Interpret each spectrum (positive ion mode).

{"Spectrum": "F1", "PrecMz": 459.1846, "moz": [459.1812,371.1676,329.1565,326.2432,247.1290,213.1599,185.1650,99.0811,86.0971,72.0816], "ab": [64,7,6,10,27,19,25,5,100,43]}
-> Small ions: 99.0811 C6H11O+, 86.0971 C5H12N+. Formula: undetermined. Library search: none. CE 27.5.

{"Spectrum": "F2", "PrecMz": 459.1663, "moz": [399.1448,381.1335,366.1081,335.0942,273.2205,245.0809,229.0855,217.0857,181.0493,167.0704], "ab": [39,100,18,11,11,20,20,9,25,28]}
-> Ion formula probably C24H27O9+. CE 27.5.
Peak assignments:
  167.0704 = C9H11O3+
  181.0493 = C9H9O4+
  217.0857 = C13H13O3+
  229.0855 = C14H13O3+
  245.0809 = C14H13O4+
  381.1335 = C22H21O6+ (C2H6O3 lost)
  399.1448 = C22H23O7+ (C2H4O2 lost)

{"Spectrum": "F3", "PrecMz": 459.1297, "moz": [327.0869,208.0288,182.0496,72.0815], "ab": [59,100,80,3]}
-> [M+H]+ of C16H22N6O8S, probably CSc1nc(NC(=O)NC(C(=O)O)C(C)O)c2ncn(C3OC(CO)C(O)C3O)c2n1. Likely class: Purine nucleosides. CE 27.5.
Peak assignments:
  182.0496 = C6H8N5S+
Candidates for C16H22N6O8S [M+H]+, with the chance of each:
  CSc1nc(NC(=O)NC(C(=O)O)C(C)O)c2ncn(C3OC(CO)C(O)C3O)c2n1 74%
  other 26%

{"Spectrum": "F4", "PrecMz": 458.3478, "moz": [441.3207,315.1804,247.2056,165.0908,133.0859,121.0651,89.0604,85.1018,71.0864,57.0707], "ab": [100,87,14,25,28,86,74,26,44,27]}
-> Tentatively CCCCCCC(C)(C)c1ccc(OCCOCCOCCOCCOCCO)cc1 or a related isomer (C25H44O6, [M+NH4]+). Likely class: Benzene and substituted derivatives. CE 27.5.
Peak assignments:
  57.0707 = C4H9+
  71.0864 = C5H11+
  85.1018 = C6H13+
  121.0651 = C8H9O+
  165.0908 = C10H13O2+
  247.2056 = C17H27O+
  315.1804 = C16H27O6+
  441.3207 = C25H45O6+ (NH3 lost)
Candidates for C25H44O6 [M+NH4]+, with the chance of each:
  CCCCCCC(C)(C)c1ccc(OCCOCCOCCOCCOCCO)cc1 40%
  CCCCCCCCCc1ccc(OCCOCCOCCOCCOCCO)cc1 12%
  CCC(C)CCC(CC)c1ccc(OCCOCCOCCOCCOCCO)cc1 3%
  other 45%

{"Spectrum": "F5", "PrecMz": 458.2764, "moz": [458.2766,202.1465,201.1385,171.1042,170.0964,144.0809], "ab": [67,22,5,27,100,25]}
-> Small ions: 170.0964 C12H12N+, 144.0809 C10H10N+. Formula: undetermined. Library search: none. CE 27.5.

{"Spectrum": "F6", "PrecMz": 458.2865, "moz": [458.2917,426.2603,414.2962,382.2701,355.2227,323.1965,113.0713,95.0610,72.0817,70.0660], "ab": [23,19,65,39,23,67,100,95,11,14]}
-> Ion formula probably C22H40N3O7+. CE 27.5.
Peak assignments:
  70.0660 = C4H8N+
  72.0817 = C4H10N+
  95.0610 = C5H7N2+
  113.0713 = C5H9N2O+
  323.1965 = C17H27N2O4+
  355.2227 = C18H31N2O5+
  382.2701 = C20H36N3O4+ (C2H4O3 lost)
  414.2962 = C21H40N3O5+ (CO2 lost)
  426.2603 = C21H36N3O6+ (CH4O lost)
  458.2917 = C22H40N3O7+ (precursor)

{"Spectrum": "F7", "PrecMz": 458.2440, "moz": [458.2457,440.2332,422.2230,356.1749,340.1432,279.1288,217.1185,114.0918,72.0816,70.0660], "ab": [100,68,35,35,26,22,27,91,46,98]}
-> Losses from the precursor: H2O to 440.2332, 2 H2O to 422.2230. Small ions: 114.0918 C6H12NO+. Formula: undetermined. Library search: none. CE 27.5.

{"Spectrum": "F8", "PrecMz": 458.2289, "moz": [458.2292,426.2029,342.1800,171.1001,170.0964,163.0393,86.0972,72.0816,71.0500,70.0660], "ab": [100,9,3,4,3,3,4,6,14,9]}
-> Ion formula probably C24H32N3O6+. CE 27.5.
Peak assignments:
  70.0660 = C4H8N+
  71.0500 = C4H7O+
  72.0816 = C4H10N+
  86.0972 = C5H12N+
  163.0393 = C9H7O3+
  170.0964 = C12H12N+
  342.1800 = C16H26N2O6+•
  426.2029 = C23H28N3O5+ (CH4O lost)
  458.2292 = C24H32N3O6+ (precursor)

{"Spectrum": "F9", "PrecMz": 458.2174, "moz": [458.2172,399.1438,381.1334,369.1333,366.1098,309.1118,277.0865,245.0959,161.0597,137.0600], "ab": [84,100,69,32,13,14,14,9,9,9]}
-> C25H32NO7+; most likely C25H32NO7 as [M]+. No structure assigned. CE 27.5.
Peak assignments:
  137.0600 = C8H9O2+
  161.0597 = C10H9O2+
  245.0959 = C18H13O+
  309.1118 = C19H17O4+
  369.1333 = C21H21O6+ (C4H11NO lost)
  381.1334 = C22H21O6+ (C3H11NO lost)
  399.1438 = C22H23O7+ (C3H9N lost)
  458.2172 = C25H32NO7+ (precursor)
Candidates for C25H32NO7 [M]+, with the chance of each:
  COc1cc(C2Oc3c(OC)cc(C=CC(=O)OCC[N+](C)(C)C)cc3C2CO)ccc1O (in silico) 11%
  other 89%

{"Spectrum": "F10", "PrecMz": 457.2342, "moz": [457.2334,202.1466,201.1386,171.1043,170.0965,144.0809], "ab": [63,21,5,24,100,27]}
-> Small ions: 170.0965 C12H12N+, 144.0809 C10H10N+. Formula candidates: C25H33N2O6+, score 0.29. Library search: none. CE 27.5.

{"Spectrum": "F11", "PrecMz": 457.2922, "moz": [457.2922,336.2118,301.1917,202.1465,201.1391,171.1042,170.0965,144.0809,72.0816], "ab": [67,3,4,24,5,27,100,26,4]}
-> Small ions: 170.0965 C12H12N+, 144.0809 C10H10N+. Formula: undetermined. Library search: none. CE 27.5.

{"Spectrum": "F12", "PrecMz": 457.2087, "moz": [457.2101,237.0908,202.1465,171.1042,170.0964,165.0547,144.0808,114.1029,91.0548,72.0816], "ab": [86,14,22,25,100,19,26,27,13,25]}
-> Small ions: 170.0964 C12H12N+, 144.0808 C10H10N+, 114.1029 C5H12N3+, 91.0548 C7H7+. Formula candidates: C23H29N4O6+, score 0.34. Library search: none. CE 27.5.

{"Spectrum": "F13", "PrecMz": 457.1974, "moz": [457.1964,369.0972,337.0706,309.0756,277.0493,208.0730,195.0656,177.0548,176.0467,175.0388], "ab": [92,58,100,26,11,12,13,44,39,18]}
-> C24H29N2O7+; most likely C24H28N2O7 as [M+H]+. No structure assigned. CE 27.5.
Peak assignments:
  175.0388 = C10H7O3+
  176.0467 = C10H8O3+•
  177.0548 = C10H9O3+
  195.0656 = C10H11O4+
  208.0730 = C11H12O4+•
  309.0756 = C18H13O5+
  369.0972 = C20H17O7+ (C4H12N2 lost)
  457.1964 = C24H29N2O7+ (precursor)

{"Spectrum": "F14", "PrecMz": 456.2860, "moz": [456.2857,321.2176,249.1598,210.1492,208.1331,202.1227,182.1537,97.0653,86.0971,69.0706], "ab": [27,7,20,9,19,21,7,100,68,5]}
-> Tentatively CC(C)C=CC(=O)NC1C(=O)NC(CC(C)C)C(=O)NC=Cc2ccc(cc2)OC1C(C)C or a related isomer (C26H37N3O4, [M+H]+). Likely class: Carboxylic acids and derivatives. CE 27.5.
Peak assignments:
  69.0706 = C5H9+
  86.0971 = C5H12N+
  97.0653 = C6H9O+
  182.1537 = C11H20NO+
  202.1227 = C13H16NO+
  208.1331 = C12H18NO2+
  210.1492 = C12H20NO2+
  249.1598 = C14H21N2O2+
  321.2176 = C18H29N2O3+
  456.2857 = C26H38N3O4+ (precursor)
Candidates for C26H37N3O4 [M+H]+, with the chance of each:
  CC(C)C=CC(=O)NC1C(=O)NC(CC(C)C)C(=O)NC=Cc2ccc(cc2)OC1C(C)C 18%
  CCC(C)C1NC(=O)C(NC(=O)C=CC(C)C)C(C(C)C)Oc2ccc(cc2)C=CNC1=O (in silico) 4%
  other 78%

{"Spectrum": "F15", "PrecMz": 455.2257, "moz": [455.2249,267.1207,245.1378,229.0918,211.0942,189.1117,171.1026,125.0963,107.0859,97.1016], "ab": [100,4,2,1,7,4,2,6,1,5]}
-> Ion formula probably C21H36NaO9+. CE 27.5.
Peak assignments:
  97.1016 = C7H13+
  107.0859 = C8H11+
  125.0963 = C8H13O+
  171.1026 = C9H15O3+
  189.1117 = C9H17O4+
  211.0942 = C9H16NaO4+
  229.0918 = C7H17O8+
  245.1378 = C12H21O5+
  267.1207 = C12H20NaO5+
  455.2249 = C21H36NaO9+ (precursor)

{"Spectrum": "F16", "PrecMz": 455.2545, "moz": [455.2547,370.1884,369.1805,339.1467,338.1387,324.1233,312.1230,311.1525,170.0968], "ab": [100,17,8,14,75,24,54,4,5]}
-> Ion formula probably C26H35N2O5+. CE 27.5.
Peak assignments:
  170.0968 = C12H12N+
  312.1230 = C18H18NO4+
  324.1233 = C19H18NO4+
  338.1387 = C20H20NO4+
  339.1467 = C20H21NO4+•
  369.1805 = C21H25N2O4+ (C5H10O lost)
  370.1884 = C21H26N2O4+•
  455.2547 = C26H35N2O5+ (precursor)

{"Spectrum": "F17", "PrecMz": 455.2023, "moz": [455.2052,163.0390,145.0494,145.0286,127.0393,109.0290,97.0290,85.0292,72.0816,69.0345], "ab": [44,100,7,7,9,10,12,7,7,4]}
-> Ion formula probably C21H31N2O9+. CE 27.5.
Peak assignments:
  69.0345 = C4H5O+
  72.0816 = C4H10N+
  85.0292 = C4H5O2+
  97.0290 = C5H5O2+
  109.0290 = C6H5O2+
  127.0393 = C6H7O3+
  145.0286 = C9H5O2+
  145.0494 = C6H9O4+
  163.0390 = C9H7O3+
  455.2052 = C21H31N2O9+ (precursor)

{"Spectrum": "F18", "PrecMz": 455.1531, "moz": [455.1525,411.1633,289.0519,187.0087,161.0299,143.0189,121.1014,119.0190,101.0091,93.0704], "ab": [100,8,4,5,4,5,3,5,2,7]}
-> Ion formula probably C19H28NaO11+. CE 27.5.
Peak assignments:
  93.0704 = C7H9+
  121.1014 = C9H13+
  143.0189 = C2H7O7+
  187.0087 = C3H7O9+
  411.1633 = C18H28NaO9+ (CO2 lost)
  455.1525 = C19H28NaO11+ (precursor)

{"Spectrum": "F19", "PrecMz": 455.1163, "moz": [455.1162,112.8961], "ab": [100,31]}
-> Ion formula probably C18H24NaO12+. CE 27.5.

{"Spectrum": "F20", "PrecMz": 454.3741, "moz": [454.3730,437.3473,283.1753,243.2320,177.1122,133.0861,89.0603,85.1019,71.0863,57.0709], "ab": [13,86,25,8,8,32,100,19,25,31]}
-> Tentatively CCCCCCCCCCCOCCOCCOCCOCCOCCOCCO or a related isomer (C23H48O7, [M+NH4]+). Likely class: Organooxygen compounds. CE 27.5.
Peak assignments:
  57.0709 = C4H9+
  71.0863 = C5H11+
  85.1019 = C6H13+
  89.0603 = C4H9O2+
  133.0861 = C6H13O3+
  177.1122 = C8H17O4+
  243.2320 = C15H31O2+
  283.1753 = C12H27O7+
  437.3473 = C23H49O7+ (NH3 lost)
  454.3730 = C23H52NO7+ (precursor)
Candidates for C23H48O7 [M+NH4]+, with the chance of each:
  CCCCCCCCCCCOCCOCCOCCOCCOCCOCCO 66%
  other 34%

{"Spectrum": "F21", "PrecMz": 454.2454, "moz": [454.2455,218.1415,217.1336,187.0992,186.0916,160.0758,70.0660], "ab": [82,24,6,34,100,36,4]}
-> Ion formula probably C24H32N5O4+. CE 27.5.
Peak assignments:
  70.0660 = C4H8N+
  160.0758 = C10H10NO+
  186.0916 = C12H12NO+
  187.0992 = C12H13NO+•
  217.1336 = C13H17N2O+
  218.1415 = C13H18N2O+•
  454.2455 = C24H32N5O4+ (precursor)

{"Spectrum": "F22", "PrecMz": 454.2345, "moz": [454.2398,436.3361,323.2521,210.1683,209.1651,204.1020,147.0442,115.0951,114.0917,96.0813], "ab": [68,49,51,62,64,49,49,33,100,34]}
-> Small ions: 114.0917 C6H12NO+, 96.0813 C6H10N+. Formula: undetermined. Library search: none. CE 27.5.

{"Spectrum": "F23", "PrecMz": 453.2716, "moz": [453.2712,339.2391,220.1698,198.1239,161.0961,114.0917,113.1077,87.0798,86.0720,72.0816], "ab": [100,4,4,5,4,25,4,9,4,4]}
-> Small ions: 114.0917 C6H12NO+, 113.1077 C6H13N2+. Formula candidates: C22H37N4O6+, score 0.12. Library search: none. CE 27.5.

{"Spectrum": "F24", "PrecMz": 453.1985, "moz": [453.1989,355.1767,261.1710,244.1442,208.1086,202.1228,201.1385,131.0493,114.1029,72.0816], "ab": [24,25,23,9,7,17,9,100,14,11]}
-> Ion formula probably C20H29N4O8+. CE 27.5.
Peak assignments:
  72.0816 = C4H10N+
  114.1029 = C5H12N3+
  131.0493 = C9H7O+
  201.1385 = C13H17N2+
  202.1228 = C13H16NO+
  208.1086 = C10H14N3O2+
  244.1442 = C14H18N3O+
  453.1989 = C20H29N4O8+ (precursor)

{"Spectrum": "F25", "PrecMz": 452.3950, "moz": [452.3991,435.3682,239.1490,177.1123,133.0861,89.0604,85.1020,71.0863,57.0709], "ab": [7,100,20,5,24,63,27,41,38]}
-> Tentatively CCCCCCCCCCCCCCOCCOCCOCCOCCOCCO or a related isomer (C24H50O6, [M+NH4]+). Likely class: Organooxygen compounds. CE 27.5.
Peak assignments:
  57.0709 = C4H9+
  71.0863 = C5H11+
  85.1020 = C6H13+
  239.1490 = C10H23O6+
  435.3682 = C24H51O6+ (NH3 lost)
  452.3991 = C24H54NO6+ (precursor)
Candidates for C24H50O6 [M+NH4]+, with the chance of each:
  CCCCCCCCCCCCCCOCCOCCOCCOCCOCCO 53%
  other 47%

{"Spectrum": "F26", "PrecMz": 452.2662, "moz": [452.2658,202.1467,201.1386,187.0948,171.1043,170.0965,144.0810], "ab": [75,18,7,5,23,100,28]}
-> Ion formula probably C25H34N5O3+. CE 27.5.
Peak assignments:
  144.0810 = C10H10N+
  170.0965 = C12H12N+
  171.1043 = C12H13N+•
  201.1386 = C13H17N2+
  202.1467 = C13H18N2+•
  452.2658 = C25H34N5O3+ (precursor)

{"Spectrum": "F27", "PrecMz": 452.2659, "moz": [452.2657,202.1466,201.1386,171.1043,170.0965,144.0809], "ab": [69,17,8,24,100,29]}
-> Ion formula probably C25H34N5O3+. CE 27.5.
Peak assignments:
  144.0809 = C10H10N+
  170.0965 = C12H12N+
  171.1043 = C12H13N+•
  201.1386 = C13H17N2+
  202.1466 = C13H18N2+•
  452.2657 = C25H34N5O3+ (precursor)

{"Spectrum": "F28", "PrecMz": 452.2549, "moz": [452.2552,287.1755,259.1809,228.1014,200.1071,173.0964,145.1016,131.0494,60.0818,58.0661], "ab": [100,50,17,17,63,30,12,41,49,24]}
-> Ion formula probably C26H34N3O4+. CE 27.5.
Peak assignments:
  58.0661 = C3H8N+
  60.0818 = C3H10N+
  131.0494 = C9H7O+
  145.1016 = C11H13+
  173.0964 = C12H13O+
  200.1071 = C13H14NO+
  228.1014 = C14H14NO2+
  259.1809 = C16H23N2O+
  287.1755 = C17H23N2O2+
  452.2552 = C26H34N3O4+ (precursor)

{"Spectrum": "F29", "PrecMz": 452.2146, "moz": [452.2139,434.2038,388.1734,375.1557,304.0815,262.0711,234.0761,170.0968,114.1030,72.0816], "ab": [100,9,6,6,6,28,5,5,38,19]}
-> Ion formula probably C20H30N5O7+. CE 27.5.
Peak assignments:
  72.0816 = C4H10N+
  114.1030 = C5H12N3+
  170.0968 = C12H12N+
  234.0761 = C12H12NO4+
  262.0711 = C13H12NO5+
  304.0815 = C15H14NO6+
  375.1557 = C19H23N2O6+ (CH7N3O lost)
  388.1734 = C19H24N4O5+•
  434.2038 = C20H28N5O6+ (H2O lost)
  452.2139 = C20H30N5O7+ (precursor)

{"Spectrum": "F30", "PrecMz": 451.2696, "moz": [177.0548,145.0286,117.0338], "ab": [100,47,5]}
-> Formula candidates: C25H39O7+, score 0.89. Top candidate: [M+H]+ of C25H38O7. Assuming C25H39O7+: peaks explained: 177.0548 C10H9O3+, 145.0286 C9H5O2+, 117.0338 C8H5O+. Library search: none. CE 27.5.

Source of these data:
Source given for the study: Selaginella moellendorffii
MS platform: Q Exactive
Study: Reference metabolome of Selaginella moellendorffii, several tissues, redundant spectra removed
